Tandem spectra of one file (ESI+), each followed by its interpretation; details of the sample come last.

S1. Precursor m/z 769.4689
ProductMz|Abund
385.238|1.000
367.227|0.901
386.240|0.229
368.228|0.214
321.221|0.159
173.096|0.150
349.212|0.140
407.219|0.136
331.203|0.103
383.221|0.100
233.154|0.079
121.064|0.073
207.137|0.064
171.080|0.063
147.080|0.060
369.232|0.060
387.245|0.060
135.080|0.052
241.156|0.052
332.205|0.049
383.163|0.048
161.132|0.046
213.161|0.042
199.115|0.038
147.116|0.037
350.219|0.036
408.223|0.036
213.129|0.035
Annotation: Ion formula probably C48H65O8+. Eluted at 4.6 min.

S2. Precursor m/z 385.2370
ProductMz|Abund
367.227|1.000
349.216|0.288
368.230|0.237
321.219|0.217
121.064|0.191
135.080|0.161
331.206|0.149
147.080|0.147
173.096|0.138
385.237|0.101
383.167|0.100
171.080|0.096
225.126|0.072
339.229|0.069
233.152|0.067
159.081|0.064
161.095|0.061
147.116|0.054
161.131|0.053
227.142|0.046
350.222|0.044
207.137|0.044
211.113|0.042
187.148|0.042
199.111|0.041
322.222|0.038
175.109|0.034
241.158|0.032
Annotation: Likely formula C24H32O4 ([M+H]+, ion C24H33O4+). Eluted at 4.7 min.

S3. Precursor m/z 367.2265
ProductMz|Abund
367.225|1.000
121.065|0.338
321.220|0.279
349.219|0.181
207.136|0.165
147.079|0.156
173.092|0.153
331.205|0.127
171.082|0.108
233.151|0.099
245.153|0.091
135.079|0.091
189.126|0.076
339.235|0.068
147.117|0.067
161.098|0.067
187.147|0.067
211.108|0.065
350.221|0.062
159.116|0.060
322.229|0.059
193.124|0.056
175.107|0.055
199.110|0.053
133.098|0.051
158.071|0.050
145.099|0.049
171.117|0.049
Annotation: Ion formula probably C24H31O3+. Confidence 0.81. Eluted at 4.7 min.
Annotated peaks: 121.065 C8H9O+; 135.079 C9H11O+; 147.079 C10H11O+; 158.071 C11H10O+•; 159.116 C12H15+; 171.117 C13H15+ loss of C11H16O3; 187.147 C14H19+ loss of C10H12O3; 189.126 C13H17O+ loss of C11H14O2; 207.136 C13H19O2+ loss of C11H12O; 245.153 C16H21O2+ loss of C8H10O; 321.220 C23H29O+ loss of CH2O2; 331.205 C24H27O+ loss of 2 H2O; 367.225 C24H31O3+ (precursor)
Structure candidates, most likely first: CC(CCC(=O)O)C1CCC2C3CCC4=CC(=O)C=CC4(C)C3CC(=O)C12C as [M+H-H2O]+, p=0.30; C=C1C(=C)C2C3CCC4=CC(=O)C=CC4(C)C3CCC2(C)C1CCC(=O)O as [M+H]+, p=0.03; other, p=0.67

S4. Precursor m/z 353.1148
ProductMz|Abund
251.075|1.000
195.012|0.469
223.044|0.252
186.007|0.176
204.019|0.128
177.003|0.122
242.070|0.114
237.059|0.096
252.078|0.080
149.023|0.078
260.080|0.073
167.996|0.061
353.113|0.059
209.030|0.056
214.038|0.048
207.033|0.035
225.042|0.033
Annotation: Probably not a sample metabolite as such: calcium adduct ion, CaC16H22N2O3Na+. Confidence 0.59. Eluted at 4.7 min.

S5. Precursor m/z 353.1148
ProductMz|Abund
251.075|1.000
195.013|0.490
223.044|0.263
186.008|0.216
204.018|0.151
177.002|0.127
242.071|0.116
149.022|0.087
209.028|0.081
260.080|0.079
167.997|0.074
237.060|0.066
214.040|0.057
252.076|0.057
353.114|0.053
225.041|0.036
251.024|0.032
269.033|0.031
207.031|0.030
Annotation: Probably not a sample metabolite as such: calcium adduct ion, CaC16H22N2O3Na+. Confidence 0.59. Eluted at 4.7 min.

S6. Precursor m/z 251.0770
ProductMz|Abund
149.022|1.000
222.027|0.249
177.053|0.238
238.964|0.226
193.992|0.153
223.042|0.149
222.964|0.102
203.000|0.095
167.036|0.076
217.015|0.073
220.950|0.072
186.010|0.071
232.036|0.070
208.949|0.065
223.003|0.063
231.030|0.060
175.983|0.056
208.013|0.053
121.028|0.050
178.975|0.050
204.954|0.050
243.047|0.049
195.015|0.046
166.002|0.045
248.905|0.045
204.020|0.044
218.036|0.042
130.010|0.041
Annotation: Formula candidates: C10H11N4O4+ (18% of fragment height). Eluted at 4.7 min.

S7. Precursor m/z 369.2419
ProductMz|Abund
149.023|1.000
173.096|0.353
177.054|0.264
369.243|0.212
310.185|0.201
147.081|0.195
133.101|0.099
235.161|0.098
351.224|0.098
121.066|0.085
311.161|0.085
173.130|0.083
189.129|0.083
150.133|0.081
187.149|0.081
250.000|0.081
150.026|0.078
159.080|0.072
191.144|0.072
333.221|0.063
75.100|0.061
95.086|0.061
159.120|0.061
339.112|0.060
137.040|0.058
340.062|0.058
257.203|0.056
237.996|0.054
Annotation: Ion formula probably C24H33O3+. Confidence 0.53. Eluted at 4.8 min.
Annotated peaks: 95.086 C7H11+; 133.101 C10H13+; 149.023 C8H5O3+; 159.080 C11H11O+; 173.096 C12H13O+ loss of C12H20O2; 177.054 C10H9O3+ loss of C14H24; 369.243 C24H33O3+ (precursor)

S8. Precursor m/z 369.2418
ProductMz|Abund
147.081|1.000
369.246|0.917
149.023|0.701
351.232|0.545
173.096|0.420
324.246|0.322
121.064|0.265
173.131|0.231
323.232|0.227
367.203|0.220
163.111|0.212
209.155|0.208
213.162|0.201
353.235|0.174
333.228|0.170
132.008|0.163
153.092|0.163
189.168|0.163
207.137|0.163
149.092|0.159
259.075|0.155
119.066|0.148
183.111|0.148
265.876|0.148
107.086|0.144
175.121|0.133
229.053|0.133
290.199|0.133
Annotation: Precursor loses H2O to 351.232. Eluted at 4.8 min.

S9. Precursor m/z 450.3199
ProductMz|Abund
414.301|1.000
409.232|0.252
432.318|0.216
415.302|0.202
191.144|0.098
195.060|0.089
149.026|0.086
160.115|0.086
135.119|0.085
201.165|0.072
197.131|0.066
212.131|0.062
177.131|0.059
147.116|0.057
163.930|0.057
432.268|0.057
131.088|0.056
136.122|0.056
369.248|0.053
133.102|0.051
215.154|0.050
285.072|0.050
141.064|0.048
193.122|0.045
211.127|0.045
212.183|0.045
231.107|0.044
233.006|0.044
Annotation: The ion is C26H44NO5+. Eluted at 4.8 min.

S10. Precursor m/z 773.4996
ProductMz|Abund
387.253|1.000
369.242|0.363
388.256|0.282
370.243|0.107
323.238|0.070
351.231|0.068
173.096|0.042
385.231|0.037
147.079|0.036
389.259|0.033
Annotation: The ion is C48H69O8+. Eluted at 4.8 min.

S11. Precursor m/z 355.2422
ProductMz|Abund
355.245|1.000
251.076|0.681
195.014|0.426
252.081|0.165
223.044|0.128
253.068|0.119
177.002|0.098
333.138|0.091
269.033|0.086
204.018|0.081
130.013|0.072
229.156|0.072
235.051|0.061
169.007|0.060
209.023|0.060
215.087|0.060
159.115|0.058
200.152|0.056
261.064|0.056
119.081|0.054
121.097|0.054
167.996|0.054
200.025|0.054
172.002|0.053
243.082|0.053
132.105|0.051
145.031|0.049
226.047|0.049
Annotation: Low-mass fragments fit 121.097 C4H13N2O2+, 119.081 C4H11N2O2+. Eluted at 4.8 min.

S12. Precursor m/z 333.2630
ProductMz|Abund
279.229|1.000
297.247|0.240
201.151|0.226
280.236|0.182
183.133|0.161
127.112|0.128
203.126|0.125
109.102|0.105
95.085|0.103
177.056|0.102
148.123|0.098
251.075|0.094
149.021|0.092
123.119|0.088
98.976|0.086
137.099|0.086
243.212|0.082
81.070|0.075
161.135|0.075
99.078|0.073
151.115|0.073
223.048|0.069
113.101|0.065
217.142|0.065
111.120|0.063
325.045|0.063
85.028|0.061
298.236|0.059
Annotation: The ion is C18H37O5+. This scan alone may not settle the call. Eluted at 4.8 min.

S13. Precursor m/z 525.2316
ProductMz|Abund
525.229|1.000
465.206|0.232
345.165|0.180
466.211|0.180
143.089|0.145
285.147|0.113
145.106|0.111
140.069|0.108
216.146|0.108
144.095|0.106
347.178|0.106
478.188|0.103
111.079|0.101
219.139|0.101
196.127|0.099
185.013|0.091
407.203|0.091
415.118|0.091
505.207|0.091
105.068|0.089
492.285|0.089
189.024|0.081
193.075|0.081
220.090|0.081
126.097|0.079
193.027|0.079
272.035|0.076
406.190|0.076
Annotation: Ion formula probably C26H37O11+. This scan alone may not settle the call. Much of the strong signal is not assigned to this ion. Eluted at 4.9 min.

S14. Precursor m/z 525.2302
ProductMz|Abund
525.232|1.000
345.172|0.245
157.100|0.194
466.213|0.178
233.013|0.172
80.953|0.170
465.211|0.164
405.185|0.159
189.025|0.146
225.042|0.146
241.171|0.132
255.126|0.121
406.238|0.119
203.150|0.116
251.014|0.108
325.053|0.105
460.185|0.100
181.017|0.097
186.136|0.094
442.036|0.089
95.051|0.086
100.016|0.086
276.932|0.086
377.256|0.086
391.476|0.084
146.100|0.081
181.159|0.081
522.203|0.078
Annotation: The ion is C24H38NaO11+. This scan alone may not settle the call. Eluted at 4.9 min.

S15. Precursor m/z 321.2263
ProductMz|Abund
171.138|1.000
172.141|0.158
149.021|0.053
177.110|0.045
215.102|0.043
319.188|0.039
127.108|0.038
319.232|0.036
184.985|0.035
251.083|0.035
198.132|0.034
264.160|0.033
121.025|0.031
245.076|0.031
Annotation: Ion formula probably C16H33O6+. Confidence 0.54. Eluted at 4.9 min.
Annotated peaks: 171.138 C10H19O2+ loss of C6H14O4
Structure candidates for C16H32O6 [M+H]+, most likely first: 2-[2-[2-(2-hydroxyethoxy)ethoxy]ethoxy]ethyl octanoate, CCCCCCCC(=O)OCCOCCOCCOCCO, p=0.08; CCCCC(CC)C(=O)OCCOCCOCCOCCO, p=0.03; other, p=0.89

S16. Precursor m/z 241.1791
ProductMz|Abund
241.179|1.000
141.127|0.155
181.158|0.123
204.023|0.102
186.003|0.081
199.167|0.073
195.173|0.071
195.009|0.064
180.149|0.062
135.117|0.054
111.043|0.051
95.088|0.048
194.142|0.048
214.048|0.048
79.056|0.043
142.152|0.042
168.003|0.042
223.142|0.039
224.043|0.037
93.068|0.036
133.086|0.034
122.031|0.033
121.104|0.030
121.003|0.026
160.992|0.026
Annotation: The ion is C14H25O3+. Eluted at 4.9 min.

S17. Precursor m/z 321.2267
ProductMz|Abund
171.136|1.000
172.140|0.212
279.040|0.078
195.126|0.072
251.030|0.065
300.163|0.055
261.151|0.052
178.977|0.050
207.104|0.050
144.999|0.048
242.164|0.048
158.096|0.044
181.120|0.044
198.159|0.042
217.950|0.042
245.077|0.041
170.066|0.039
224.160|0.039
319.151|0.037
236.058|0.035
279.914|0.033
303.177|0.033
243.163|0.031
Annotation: The ion is C16H33O6+. This scan alone may not settle the call. Eluted at 4.9 min.

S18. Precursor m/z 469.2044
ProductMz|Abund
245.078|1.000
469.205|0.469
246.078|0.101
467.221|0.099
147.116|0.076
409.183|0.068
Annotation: Ion formula probably C21H34NaO10+. This scan alone may not settle the call. Confidence 0.77. Eluted at 4.9 min.
Annotated peaks: 147.116 C11H15+; 245.078 C12H14NaO4+; 409.183 C21H29O8+ loss of H5NaO2; 469.205 C21H34NaO10+ (precursor)

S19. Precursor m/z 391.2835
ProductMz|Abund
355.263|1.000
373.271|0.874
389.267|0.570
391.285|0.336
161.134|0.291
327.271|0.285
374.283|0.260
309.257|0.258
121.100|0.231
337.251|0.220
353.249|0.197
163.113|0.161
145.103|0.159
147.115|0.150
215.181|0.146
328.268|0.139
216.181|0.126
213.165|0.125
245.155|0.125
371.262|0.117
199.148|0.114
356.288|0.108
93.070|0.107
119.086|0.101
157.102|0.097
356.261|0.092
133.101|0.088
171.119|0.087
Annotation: The ion is C24H39O4+. Eluted at 4.9 min.

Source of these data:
Sample origin: Homo sapiens
MS platform: maXis impact HD
Sample: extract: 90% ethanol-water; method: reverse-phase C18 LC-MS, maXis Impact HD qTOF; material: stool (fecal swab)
Dataset: American Gut Phase 1 - Metabolomics
